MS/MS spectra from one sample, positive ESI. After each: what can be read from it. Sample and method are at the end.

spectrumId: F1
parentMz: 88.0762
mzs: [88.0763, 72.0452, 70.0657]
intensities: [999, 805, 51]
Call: Likely formula C4H9NO ([M+H]+, ion C4H10NO+). Estimated probability 0.76.
Peaks: 88.0763 C4H10NO+ (precursor); 72.0452 C3H6NO+ (loss of CH4); 70.0657 C4H8N+ (loss of H2O)
Structure candidates for C4H9NO [M+H]+, most likely first: Dimethylacetamide, CC(=O)N(C)C: 34%; Butyramide, CCCC(N)=O: 14%; Isobutyramide, CC(C)C(N)=O: 11%; 3-aminobut-3-en-1-ol, C=C(N)CCO: 4%; 3-iminobutan-1-ol, CC(=N)CCO: 4%; none of these: 33%

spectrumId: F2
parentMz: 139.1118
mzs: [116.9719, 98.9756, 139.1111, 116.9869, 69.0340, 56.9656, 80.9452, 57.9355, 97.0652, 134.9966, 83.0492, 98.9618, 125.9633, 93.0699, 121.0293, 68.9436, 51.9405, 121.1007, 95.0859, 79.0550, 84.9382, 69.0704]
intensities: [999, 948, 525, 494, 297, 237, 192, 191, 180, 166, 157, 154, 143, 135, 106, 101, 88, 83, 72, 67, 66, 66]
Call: Likely formula C9H14O ([M+H]+, ion C9H15O+). Much of the strong signal is not assigned to this ion.

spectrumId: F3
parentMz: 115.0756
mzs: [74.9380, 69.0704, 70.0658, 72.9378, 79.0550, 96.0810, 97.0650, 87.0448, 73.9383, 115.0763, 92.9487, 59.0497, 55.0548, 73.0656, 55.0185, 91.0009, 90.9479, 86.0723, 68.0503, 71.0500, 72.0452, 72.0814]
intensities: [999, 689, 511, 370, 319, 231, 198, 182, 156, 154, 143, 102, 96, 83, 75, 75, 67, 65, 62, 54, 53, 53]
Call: Mass differences fit H2O to 97.0650, C2H4 to 87.0448, 2 H2O to 79.0550, CH2O2 to 69.0704. Low-mass fragments fit 97.0650 C6H9O+, 87.0448 C4H7O2+, 70.0658 C4H8N+, 69.0704 C5H9+, 59.0497 C3H7O+, 55.0548 C4H7+, 55.0185 C3H3O+.

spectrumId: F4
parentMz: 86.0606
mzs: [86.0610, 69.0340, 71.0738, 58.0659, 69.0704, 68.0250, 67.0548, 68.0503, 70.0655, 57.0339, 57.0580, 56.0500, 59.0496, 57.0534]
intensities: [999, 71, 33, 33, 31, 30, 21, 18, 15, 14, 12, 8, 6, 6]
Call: Mass differences fit NH3 to 69.0340, H2O to 68.0503, CO to 58.0659, CH2O to 56.0500. Low-mass fragments fit 70.0655 C4H8N+, 69.0340 C4H5O+, 59.0496 C3H7O+, 57.0339 C3H5O+, 56.0500 C3H6N+.

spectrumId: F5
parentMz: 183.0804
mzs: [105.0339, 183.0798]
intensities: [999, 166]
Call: Likely Benzophenone, O=C(c1ccccc1)c1ccccc1 (C13H10O, [M+H]+). Class: Benzene and substituted derivatives. Estimated probability 0.87.
Peaks: 183.0798 C13H11O+ (precursor); 105.0339 C7H5O+ benzoyl
Structure candidates for C13H10O [M+H]+, most likely first: Benzophenone, O=C(c1ccccc1)c1ccccc1: 87%; none of these: 13%

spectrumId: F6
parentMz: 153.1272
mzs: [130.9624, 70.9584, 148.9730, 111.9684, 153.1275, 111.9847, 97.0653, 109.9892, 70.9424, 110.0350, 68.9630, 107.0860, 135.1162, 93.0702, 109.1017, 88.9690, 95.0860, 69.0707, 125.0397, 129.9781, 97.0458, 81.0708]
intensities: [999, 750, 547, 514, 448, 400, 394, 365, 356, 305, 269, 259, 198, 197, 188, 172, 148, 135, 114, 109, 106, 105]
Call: Likely formula C10H16O ([M+H]+, ion C10H17O+). Much of the strong signal is not assigned to this ion.

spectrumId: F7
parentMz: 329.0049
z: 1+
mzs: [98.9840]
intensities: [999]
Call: Composition C9H19Cl3O4P+; not identified further. Class: Organic phosphoric acids and derivatives. The selected precursor is its M+2 isotope peak. Estimated probability 0.93.

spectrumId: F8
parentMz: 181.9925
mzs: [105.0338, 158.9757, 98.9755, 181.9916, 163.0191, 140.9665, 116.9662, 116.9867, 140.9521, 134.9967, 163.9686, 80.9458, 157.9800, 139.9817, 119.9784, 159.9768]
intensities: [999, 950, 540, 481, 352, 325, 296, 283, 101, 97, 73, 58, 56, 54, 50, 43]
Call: Likely inorganic or metal-containing ion. Estimated probability 0.80.

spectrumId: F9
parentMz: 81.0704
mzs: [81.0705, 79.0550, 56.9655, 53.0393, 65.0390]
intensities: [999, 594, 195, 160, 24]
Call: Mass differences fit C2H4 to 53.0393. Low-mass fragments fit 79.0550 C6H7+.

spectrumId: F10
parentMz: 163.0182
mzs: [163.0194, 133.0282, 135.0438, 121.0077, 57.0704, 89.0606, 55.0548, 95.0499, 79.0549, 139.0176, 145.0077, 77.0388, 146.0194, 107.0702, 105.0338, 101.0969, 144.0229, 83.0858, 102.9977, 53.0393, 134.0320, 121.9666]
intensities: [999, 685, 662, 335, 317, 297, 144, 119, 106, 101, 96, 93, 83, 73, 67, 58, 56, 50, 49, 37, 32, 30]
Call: Mass differences fit H2O to 145.0077, C2H2O to 121.0077. Low-mass fragments fit 95.0499 C6H7O+, 79.0549 C6H7+, 55.0548 C4H7+.

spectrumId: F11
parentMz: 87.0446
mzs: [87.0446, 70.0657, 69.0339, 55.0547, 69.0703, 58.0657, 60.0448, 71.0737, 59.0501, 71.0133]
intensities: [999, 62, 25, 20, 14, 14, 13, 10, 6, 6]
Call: Mass differences fit H2O to 69.0339. Low-mass fragments fit 71.0133 C3H3O2+, 69.0339 C4H5O+, 55.0547 C4H7+.

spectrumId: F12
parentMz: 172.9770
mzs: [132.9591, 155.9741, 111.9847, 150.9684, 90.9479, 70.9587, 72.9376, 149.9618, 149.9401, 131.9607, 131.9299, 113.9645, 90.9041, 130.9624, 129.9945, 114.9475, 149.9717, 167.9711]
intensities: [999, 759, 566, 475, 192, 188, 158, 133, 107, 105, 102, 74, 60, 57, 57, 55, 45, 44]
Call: Likely inorganic or metal-containing ion. Estimated probability 0.80.

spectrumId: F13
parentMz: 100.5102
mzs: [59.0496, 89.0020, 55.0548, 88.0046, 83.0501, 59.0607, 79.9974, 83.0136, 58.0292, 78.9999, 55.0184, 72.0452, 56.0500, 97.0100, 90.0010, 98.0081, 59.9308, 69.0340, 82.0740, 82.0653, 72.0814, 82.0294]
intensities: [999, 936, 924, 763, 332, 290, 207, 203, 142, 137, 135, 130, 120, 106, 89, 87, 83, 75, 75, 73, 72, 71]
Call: Unknown.

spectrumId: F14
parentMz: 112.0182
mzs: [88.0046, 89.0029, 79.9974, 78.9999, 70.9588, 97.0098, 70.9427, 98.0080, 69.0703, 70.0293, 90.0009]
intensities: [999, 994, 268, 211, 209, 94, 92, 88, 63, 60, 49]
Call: No confident match or formula.

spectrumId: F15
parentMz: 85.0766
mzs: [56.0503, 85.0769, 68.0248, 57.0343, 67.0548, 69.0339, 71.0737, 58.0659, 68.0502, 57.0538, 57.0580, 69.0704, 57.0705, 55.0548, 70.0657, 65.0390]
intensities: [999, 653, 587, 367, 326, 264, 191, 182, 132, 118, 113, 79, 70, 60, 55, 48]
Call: Mass differences fit NH3 to 68.0502, HCN to 58.0659. Low-mass fragments fit 70.0657 C4H8N+, 57.0705 C4H9+, 55.0548 C4H7+.

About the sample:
Organism listed for the study: Rattus norvegicus
Acquired on: Thermo Q Exactive HF-X Orbitrap
Method: positive ion mode, reversed phase HSS T3
Sample: material: Rat H9C2 cell line; chromatography: Reversed phase; ACQUITY UPLC HSS T3 (100 x 2.1mm,1.8um)
Project: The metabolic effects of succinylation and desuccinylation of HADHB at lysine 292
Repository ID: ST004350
